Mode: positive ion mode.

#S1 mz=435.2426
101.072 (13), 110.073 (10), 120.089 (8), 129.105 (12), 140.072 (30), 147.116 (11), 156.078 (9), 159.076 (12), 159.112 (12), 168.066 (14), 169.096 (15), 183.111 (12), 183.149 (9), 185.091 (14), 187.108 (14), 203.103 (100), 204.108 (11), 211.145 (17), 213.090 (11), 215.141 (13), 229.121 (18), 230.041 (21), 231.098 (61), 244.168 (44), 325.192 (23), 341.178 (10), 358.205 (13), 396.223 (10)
Reads as magnesium adduct ion (MgC15H38N3O8Na+). Estimated probability 0.59. RT 2.8 min.

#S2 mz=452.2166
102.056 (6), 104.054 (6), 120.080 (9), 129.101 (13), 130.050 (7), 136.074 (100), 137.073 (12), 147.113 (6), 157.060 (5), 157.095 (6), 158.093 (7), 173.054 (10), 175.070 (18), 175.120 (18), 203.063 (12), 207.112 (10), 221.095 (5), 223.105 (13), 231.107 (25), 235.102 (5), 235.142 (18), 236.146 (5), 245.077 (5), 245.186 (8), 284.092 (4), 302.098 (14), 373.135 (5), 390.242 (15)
Fragments with one fitting formula: 173.054 C6H9N2O4+, 130.050 C5H8NO3+. No confident formula. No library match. RT 2.8 min.

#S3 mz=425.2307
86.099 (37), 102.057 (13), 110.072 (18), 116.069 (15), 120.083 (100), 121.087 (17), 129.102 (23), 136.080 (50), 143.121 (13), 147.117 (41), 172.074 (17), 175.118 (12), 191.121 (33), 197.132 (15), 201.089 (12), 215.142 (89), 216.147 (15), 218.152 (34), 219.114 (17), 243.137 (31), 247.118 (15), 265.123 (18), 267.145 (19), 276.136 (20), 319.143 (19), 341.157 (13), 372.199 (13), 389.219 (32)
Fragments with one fitting formula: 147.117 C11H15+. No confident formula. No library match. RT 3.2 min.

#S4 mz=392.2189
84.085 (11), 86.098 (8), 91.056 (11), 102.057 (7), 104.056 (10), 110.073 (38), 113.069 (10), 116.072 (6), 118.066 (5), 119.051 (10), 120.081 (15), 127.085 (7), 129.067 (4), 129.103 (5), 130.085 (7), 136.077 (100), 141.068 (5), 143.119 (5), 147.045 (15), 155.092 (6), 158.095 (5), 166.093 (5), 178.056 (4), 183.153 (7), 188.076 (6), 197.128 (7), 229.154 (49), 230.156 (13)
Composition C20H30N3O5+; not identified further. A better scan would help confirm this. RT 3.3 min.

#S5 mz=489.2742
84.083 (8), 86.098 (8), 88.076 (4) (C4H10NO+), 98.098 (19), 116.070 (34) (C5H10NO2+), 120.081 (32) (C8H10N+), 121.087 (5), 129.066 (4) (C5H9N2O2+), 129.104 (7), 136.076 (19) (C8H10NO+), 143.120 (5), 155.121 (8), 157.099 (5), 171.149 (17) (C9H19N2O+), 175.115 (5), 176.113 (4), 177.052 (5), 199.111 (8) (C14H15O+), 199.145 (100) (C10H19N2O2+), 200.143 (5) (C14H18N+), 217.102 (5) (C17H13+), 227.140 (19) (C11H19N2O3+), 231.137 (5) (C15H19O2+), 233.128 (13) (C13H17N2O2+), 237.127 (5) (C17H17O+), 258.147 (4), 263.138 (13) (C14H19N2O3+), 264.144 (6)
Tentative composition C25H37N4O6+. Estimated probability 0.64. RT 3.6 min.

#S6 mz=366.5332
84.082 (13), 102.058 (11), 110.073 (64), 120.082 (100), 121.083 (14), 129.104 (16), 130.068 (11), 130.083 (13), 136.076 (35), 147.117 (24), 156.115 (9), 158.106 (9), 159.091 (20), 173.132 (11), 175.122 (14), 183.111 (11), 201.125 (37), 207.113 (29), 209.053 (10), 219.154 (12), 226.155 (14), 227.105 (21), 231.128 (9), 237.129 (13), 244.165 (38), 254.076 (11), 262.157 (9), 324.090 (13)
Fragments with one fitting formula: 147.117 C11H15+, 120.082 C8H10N+. Commonly read as 120.082 (phenylalanine immonium), though other structures fit. No confident formula. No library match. RT 3.7 min.

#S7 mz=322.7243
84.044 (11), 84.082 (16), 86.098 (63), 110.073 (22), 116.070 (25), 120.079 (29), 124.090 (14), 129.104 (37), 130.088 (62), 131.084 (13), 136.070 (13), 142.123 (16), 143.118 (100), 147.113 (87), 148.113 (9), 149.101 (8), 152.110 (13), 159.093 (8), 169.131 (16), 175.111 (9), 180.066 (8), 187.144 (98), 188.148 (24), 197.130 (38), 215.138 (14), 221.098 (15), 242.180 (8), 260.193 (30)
Fragments with one fitting formula: 116.070 C5H10NO2+, 84.044 C4H6NO+. No confident formula. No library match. RT 3.7 min.

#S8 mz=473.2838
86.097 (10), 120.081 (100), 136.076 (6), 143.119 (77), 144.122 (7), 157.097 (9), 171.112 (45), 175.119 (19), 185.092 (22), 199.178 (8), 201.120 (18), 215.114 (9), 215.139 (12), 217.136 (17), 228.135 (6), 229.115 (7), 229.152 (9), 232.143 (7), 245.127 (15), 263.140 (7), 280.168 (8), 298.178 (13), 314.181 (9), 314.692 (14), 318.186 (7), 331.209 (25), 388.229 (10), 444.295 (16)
Fragments with one fitting formula: 143.119 C7H15N2O+, 136.076 C8H10NO+, 120.081 C8H10N+, 86.097 C5H12N+. Commonly read as 120.081 (phenylalanine immonium), though other structures fit. No confident formula. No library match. RT 3.9 min.

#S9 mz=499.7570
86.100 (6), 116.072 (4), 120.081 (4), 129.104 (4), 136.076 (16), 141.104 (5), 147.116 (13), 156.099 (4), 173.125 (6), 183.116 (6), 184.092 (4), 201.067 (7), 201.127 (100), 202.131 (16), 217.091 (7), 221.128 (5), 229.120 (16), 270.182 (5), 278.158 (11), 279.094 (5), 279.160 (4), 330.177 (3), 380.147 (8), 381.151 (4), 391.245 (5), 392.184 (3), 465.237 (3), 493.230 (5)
Fragments with one fitting formula: 147.116 C11H15+, 136.076 C8H10NO+. Commonly read as 136.076 (tyrosine immonium), though other structures fit. No confident formula. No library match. RT 4.0 min.

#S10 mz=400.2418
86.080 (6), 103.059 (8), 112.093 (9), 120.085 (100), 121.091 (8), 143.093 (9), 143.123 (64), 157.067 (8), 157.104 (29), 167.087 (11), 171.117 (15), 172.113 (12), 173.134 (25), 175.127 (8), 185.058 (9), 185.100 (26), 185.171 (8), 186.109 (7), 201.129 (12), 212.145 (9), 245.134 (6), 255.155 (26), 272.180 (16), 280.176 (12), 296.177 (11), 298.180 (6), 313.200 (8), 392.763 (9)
Fragments with one fitting formula: 172.113 C12H14N+, 171.117 C13H15+. No confident formula. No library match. RT 4.2 min.

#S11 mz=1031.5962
126.024 (4), 462.174 (3), 462.208 (4), 462.275 (17), 463.254 (4), 464.282 (3), 480.289 (100), 481.292 (29), 482.245 (3), 482.287 (11), 498.221 (3), 498.296 (20), 499.303 (7), 516.308 (12) (C33H42NO4+), 1031.595 (7) (C52H91N2O14S2+ precursor)
Tentative composition C52H91N2O14S2+. A better scan would help confirm this. Estimated probability 0.86. RT 4.2 min.
Candidates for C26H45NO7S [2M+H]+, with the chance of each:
  CC(CCC(=O)O)C1CCC2C3C(O)CC4CC(NCCS(=O)(=O)O)CCC4(C)C3CC(O)C12C 5%
  Taurocholic acid, CC(CCC(=O)NCCS(=O)(=O)O)C1CCC2C3C(O)CC4CC(O)CCC4(C)C3CC(O)C12C 4%
  CC(CCC(=O)NCCS(=O)(=O)O)C1CCC2C3C(O)CC4CC(O)CCC4(C)C3C(O)CC12C 3%
  something else 88%

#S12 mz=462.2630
86.097 (17) (C5H12N+), 115.055 (5) (C9H7+), 116.070 (43) (C5H10NO2+), 117.073 (6), 119.084 (6), 120.081 (100) (C8H10N+), 126.024 (9), 136.071 (10) (C3H10N3O3+), 143.084 (6), 143.116 (6), 154.123 (8) (C9H16NO+), 155.125 (5), 158.104 (5), 159.118 (6) (C12H15+), 172.131 (77), 173.134 (7), 175.119 (10), 185.096 (5) (C13H13O+), 185.127 (5) (C9H17N2O2+), 199.106 (5) (C9H15N2O3+), 200.129 (10) (C10H18NO3+), 201.130 (12), 207.132 (5), 213.088 (5) (C9H13N2O4+), 225.154 (5), 245.092 (5) (C13H13N2O3+), 263.050 (6), 263.131 (31)
Tentative composition C24H36N3O6+. Estimated probability 0.57. RT 4.3 min.

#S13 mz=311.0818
92.050 (21) (C6H6N+), 93.060 (7), 99.056 (6), 108.045 (59) (C6H6NO+), 109.049 (6), 110.062 (8), 124.014 (3), 124.051 (5) (C5H6N3O+), 127.049 (6) (C5H7N2O2+), 141.051 (15), 154.059 (27), 155.066 (12), 156.009 (23) (C4H4N4OS+•), 156.077 (100) (C6H10N3O2+), 157.010 (3), 157.049 (8) (C7H9O4+), 157.078 (8), 172.059 (6), 173.057 (34) (C9H7N3O+•), 181.048 (4), 218.023 (9) (C6H8N3O4S+), 229.069 (4), 230.081 (9), 245.101 (9) (C12H13N4O2+), 311.077 (6) (C12H15N4O4S+ precursor)
[M+H]+ of C12H14N4O4S, probably Sulfadimethoxine, COc1cc(NS(=O)(=O)c2ccc(N)cc2)nc(OC)n1. Estimated probability 0.75. RT 4.3 min.
Candidates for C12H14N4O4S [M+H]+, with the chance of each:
  Sulfadimethoxine, COc1cc(NS(=O)(=O)c2ccc(N)cc2)nc(OC)n1 75%
  Sulfadoxine, COc1ncnc(NS(=O)(=O)c2ccc(N)cc2)c1OC 8%
  sulphamoprine, COc1cc(OC)nc(NS(=O)(=O)c2ccc(N)cc2)n1 7%
  something else 10%

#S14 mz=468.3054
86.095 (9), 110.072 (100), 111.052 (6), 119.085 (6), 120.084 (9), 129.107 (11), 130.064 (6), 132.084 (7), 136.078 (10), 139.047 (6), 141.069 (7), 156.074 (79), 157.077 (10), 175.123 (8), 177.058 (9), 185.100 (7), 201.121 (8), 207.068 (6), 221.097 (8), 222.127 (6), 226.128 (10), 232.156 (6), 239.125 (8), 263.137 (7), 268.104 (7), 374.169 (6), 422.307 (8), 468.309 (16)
Tentative composition C24H42N3O6+. A better scan would help confirm this. RT 4.3 min.

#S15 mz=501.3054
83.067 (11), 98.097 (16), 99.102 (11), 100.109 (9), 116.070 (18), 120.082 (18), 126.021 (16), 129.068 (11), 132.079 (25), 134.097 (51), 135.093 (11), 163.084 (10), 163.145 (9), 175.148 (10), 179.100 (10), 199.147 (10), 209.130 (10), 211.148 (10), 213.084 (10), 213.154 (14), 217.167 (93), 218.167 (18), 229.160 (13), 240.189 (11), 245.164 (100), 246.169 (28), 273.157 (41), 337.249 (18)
Fragments with one fitting formula: 134.097 C9H12N+, 116.070 C5H10NO2+, 98.097 C6H12N+. No confident formula. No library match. RT 4.5 min.

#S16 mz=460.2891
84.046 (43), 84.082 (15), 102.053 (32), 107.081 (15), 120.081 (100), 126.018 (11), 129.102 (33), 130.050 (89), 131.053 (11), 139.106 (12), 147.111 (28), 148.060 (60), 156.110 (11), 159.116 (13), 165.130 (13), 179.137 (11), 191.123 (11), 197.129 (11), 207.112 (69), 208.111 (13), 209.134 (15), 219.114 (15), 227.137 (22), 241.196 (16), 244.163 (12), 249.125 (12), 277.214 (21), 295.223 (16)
Tentative composition C23H42NO8+. A better scan would help confirm this. RT 4.6 min.

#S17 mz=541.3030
94.067 (5), 110.069 (6), 116.070 (22) (C5H10NO2+), 120.082 (31) (C8H10N+), 129.102 (13) (C6H13N2O+), 130.065 (7) (C9H8N+), 138.091 (76) (C8H12NO+), 139.092 (8), 140.108 (22), 147.042 (6), 159.087 (8) (C5H11N4O2+), 161.103 (5) (C5H13N4O2+), 165.089 (5), 183.147 (6) (C10H19N2O+), 187.079 (5), 201.120 (5), 207.141 (17), 233.166 (14) (C14H21N2O+), 235.129 (7) (C9H19N2O5+), 251.172 (100), 252.176 (16), 261.163 (5) (C20H21+), 263.133 (25) (C9H19N4O5+), 279.165 (31) (C10H23N4O5+), 426.230 (7), 439.288 (7), 539.266 (7), 541.296 (6) (C29H41N4O6+ precursor)
Tentative composition C29H41N4O6+. A better scan would help confirm this. Estimated probability 0.73. RT 5.2 min.

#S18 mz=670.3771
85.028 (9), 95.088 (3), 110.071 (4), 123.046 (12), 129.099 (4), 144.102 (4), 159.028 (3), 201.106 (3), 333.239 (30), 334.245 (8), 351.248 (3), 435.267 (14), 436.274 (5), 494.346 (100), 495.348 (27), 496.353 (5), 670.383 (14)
Mass differences fit C6H8O6 to 494.346. Fragments with one fitting formula: 85.028 C4H5O2+. No confident formula. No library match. RT 5.5 min.

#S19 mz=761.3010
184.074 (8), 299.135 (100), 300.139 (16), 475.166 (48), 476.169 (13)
[M+H]+ of C39H44N4O12; a weak lead is Bilirubin glucuronide, C=CC1=C(C)C(=Cc2[nH]c(Cc3[nH]c(C=C4NC(=O)C(C)=C4C=C)c(C)c3CCC(=O)O)c(CCC(=O)OC3OC(C(=O)O)C(O)C(O)C3O)c2C)NC1=O or something close to it. Estimated probability 0.52. RT 5.7 min.
Candidates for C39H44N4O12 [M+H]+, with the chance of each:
  Bilirubin glucuronide, C=CC1=C(C)C(=Cc2[nH]c(Cc3[nH]c(C=C4NC(=O)C(C)=C4C=C)c(C)c3CCC(=O)O)c(CCC(=O)OC3OC(C(=O)O)C(O)C(O)C3O)c2C)NC1=O 23%
  mono(glucosyluronic acid)bilirubin, C=CC1=C(C)C(=Cc2[nH]c(Cc3[nH]c(C=C4NC(=O)C(C)=C4C=C)c(C)c3CCC(=O)OC3OC(C(=O)O)C(O)C(O)C3O)c(CCC(=O)O)c2C)NC1=O 21%
  C=CC1=C(C)C(=Cc2[nH]c(Cc3[nH]c(C=C4NC(=O)C(C)=C4C=C)c(C)c3CCC(=O)O)c(CCC(=O)OC3C(O)C(O)OC(C(=O)O)C3O)c2C)NC1=O 3%
  C=CC1=C(C)C(=Cc2[nH]c(Cc3[nH]c(C=C4NC(=O)C(C)=C4C=C)c(C)c3CCC(=O)O)c(CCC(=O)OC3C(O)OC(C(=O)O)C(O)C3O)c2C)NC1=O 3%
  something else 50%

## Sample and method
Sample origin: Mus musculus
Mass spectrometer: maXis
Preparation in this study: Frozen tissue extracted with methanol-water (7:3), sulfadimethoxine internal standard; reverse phase C18 LC, ESI positive, maXis Impact HD QTOF.
Method: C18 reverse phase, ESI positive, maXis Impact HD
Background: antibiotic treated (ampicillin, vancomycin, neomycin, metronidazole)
Treatment: gavage of Taurocholic acid
Extract: methanol-water (7:3)
Health: healthy
Material: caecum
Project: Antibiotic Mice All Tissue
